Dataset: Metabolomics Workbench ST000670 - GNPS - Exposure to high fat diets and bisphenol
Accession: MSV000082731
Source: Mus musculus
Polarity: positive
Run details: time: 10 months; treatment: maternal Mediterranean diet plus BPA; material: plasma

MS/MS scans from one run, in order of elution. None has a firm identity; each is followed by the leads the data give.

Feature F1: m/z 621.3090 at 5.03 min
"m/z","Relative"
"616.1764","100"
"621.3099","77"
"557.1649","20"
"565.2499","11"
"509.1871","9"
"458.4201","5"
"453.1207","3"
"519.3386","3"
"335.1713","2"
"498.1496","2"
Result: Tentative composition C33H51O7P2+. This scan alone may not settle the call. Much of the strong signal is not assigned to this ion.

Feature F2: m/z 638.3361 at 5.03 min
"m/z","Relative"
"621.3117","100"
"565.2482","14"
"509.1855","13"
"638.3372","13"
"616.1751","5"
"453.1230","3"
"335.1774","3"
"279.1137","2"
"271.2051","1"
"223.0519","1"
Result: Tentative composition C33H54NO7P2+. Estimated probability 0.59.
Ranked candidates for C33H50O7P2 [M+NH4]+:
0.39 CC(C)(C)c1ccc(OP2OCC3(CO2)COP(=O)(Oc2ccc(C(C)(C)C)cc2C(C)(C)C)OC3)c(C(C)(C)C)c1
0.61 not listed
Assigned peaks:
509.1855 = C25H35O7P2+ loss of C8H19N
565.2482 = C29H43O7P2+ loss of C4H11N
621.3117 = C33H51O7P2+ loss of NH3
638.3372 = C33H54NO7P2+ (precursor)

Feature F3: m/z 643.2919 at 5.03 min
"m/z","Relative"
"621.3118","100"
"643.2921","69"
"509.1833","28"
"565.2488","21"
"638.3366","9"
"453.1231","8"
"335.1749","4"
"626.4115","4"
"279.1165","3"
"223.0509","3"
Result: Ion C33H50NaO7P2+, likely [M+Na]+ of C33H50O7P2; structure open.

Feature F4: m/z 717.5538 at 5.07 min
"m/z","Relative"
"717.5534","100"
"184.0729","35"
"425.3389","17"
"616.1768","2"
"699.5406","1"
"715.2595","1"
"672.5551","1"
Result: Ion C39H78N2O7P+, likely [M+H]+ of C39H77N2O7P; structure open. Estimated probability 0.72.
Assigned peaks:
184.0729 = C5H15NO4P+
717.5534 = C39H78N2O7P+ (precursor)

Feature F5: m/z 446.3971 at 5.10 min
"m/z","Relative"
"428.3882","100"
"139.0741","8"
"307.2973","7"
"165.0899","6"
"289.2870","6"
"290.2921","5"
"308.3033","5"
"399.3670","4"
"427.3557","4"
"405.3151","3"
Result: Tentative composition C29H52NO2+. This scan alone may not settle the call. Estimated probability 0.86.
Assigned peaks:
428.3882 = C29H50NO+ loss of H2O

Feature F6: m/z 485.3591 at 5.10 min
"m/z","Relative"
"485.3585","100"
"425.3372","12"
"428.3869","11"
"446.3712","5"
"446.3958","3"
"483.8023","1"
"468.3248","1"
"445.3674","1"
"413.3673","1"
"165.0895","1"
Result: Tentative composition C29H50NaO4+. Another ion of the same compound would help confirm this.

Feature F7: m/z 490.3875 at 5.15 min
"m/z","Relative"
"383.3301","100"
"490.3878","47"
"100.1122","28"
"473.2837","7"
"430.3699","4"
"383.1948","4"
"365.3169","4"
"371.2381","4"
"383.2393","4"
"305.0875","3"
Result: Tentative composition C30H52NO4+. This scan alone may not settle the call. Estimated probability 0.73.
Assigned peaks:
100.1122 = C6H14N+
383.3301 = C27H43O+ loss of C3H9NO3
430.3699 = C28H48NO2+ loss of C2H4O2
490.3878 = C30H52NO4+ (precursor)

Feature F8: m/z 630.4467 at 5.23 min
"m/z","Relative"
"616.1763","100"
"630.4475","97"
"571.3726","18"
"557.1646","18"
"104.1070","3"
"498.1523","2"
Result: Tentative composition C32H66NNaO7P+. This scan alone may not settle the call. Much of the strong signal is not assigned to this ion.

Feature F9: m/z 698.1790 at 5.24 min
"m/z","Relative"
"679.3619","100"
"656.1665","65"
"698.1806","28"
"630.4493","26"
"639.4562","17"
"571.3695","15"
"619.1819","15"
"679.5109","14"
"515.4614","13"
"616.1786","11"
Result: Tentative composition C35H41BrNO7S+.

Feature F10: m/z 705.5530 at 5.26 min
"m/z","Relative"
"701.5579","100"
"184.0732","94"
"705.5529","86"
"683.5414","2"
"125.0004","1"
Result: Tentative composition C38H78N2O7P+.

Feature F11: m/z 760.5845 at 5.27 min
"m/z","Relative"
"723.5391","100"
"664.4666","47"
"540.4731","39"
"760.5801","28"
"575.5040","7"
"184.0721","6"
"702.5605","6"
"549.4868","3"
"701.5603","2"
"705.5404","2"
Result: Tentative composition C42H83NO8P+. Much of the strong signal is not assigned to this ion.

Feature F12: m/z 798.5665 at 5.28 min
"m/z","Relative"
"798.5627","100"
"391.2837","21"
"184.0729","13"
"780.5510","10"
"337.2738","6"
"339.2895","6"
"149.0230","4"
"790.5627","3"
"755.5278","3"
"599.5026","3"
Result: A weak lead: PC 36:4;O, C44H80NO9P, [M+H]+. This scan alone may not settle the call. Estimated probability 0.65.
Assigned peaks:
149.0230 = C8H5O3+
184.0729 = C5H15NO4P+
337.2738 = C21H37O3+
339.2895 = C21H39O3+
391.2837 = C24H39O4+
599.5026 = C39H67O4+ loss of C5H14NO5P
755.5278 = C42H76O9P+ loss of C2H5N
780.5510 = C44H79NO8P+ loss of H2O
798.5627 = C44H81NO9P+ (precursor)

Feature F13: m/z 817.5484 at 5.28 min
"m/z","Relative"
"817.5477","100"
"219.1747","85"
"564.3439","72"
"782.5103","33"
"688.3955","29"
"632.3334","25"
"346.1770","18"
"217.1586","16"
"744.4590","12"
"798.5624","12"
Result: Ion C48H73N4O7+, likely [M+NH4]+ of C48H69N3O7; structure open. Estimated probability 0.74.
Ranked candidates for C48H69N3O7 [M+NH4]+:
0.12 CC(C)(C)c1cc(Cn2c(=O)n(Cc3cc(C(C)(C)C)c(O)c(C(C)(C)C)c3)c(=O)n(C(O)c3cc(C(C)(C)C)c(O)c(C(C)(C)C)c3)c2=O)cc(C(C)(C)C)c1O (in silico)
0.04 CC(C)(C)c1cc(Cn2c(=O)n(Cc3cc(C(C)(C)C)c(O)c(C(C)(C)C)c3)c(=O)n(Cc3cc(C(C)(C)C)c(O)c(C(C)(C)CO)c3)c2=O)cc(C(C)(C)C)c1O (in silico)
0.84 not listed
Assigned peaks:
217.1586 = C15H21O+
219.1747 = C15H23O+
346.1770 = C18H24N3O4+
564.3439 = C33H46N3O5+
632.3334 = C36H46N3O7+ loss of C12H27N
688.3955 = C40H54N3O7+ loss of C8H19N
744.4590 = C44H62N3O7+ loss of C4H11N
782.5103 = C48H68N3O6+ loss of H2O + NH3
817.5477 = C48H73N4O7+ (precursor)

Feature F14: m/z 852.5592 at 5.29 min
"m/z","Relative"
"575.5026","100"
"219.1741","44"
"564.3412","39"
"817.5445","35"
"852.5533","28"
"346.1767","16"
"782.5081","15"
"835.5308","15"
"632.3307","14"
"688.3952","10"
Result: Tentative composition C43H83NO13P+. Estimated probability 0.74.
Assigned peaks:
219.1741 = C15H23O+
346.1767 = C16H29NO5P+
575.5026 = C37H67O4+
782.5081 = C43H75O10P+•
817.5445 = C43H80NO11P+•
835.5308 = C43H80O13P+ loss of NH3
852.5533 = C43H83NO13P+ (precursor)

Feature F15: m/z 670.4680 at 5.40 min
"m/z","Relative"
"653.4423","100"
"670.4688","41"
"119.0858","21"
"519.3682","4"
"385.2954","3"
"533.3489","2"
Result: Ion C40H64NO7+, likely [M+NH4]+ of C40H60O7; structure open. Estimated probability 0.79.
Ranked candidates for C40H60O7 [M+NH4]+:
0.30 CCCCCCCCCCCCCCCCCC(=O)OCC(O)C1OC(c2ccc(C)cc2)OC2COC(c3ccc(C)cc3)OC21
0.03 CCCCCCCCCCCCCCCCCC(=O)OCC(O)C1OC(c2ccc(C)c(C)c2)OC2COC(c3ccccc3)OC21 (in silico)
0.03 CCCCCCCCCCCCCCCC(=O)OCC(O)C1OC(c2ccc(CC)cc2)OC2COC(c3ccc(CC)cc3)OC21 (in silico)
0.64 not listed
Assigned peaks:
119.0858 = C9H11+
653.4423 = C40H61O7+ loss of NH3
670.4688 = C40H64NO7+ (precursor)
